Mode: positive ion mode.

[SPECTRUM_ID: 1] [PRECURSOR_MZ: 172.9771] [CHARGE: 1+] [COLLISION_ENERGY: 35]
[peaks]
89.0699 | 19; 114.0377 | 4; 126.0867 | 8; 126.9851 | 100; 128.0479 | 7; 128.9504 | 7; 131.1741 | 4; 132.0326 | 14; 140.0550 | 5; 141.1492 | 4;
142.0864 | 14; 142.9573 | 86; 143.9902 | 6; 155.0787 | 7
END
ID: Reads as inorganic or metal-containing ion. This scan alone may not settle the call. Confidence 0.78. It comes off at 7.1 min.

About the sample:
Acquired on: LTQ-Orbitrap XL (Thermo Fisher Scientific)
Sample: a blank or control run
Study: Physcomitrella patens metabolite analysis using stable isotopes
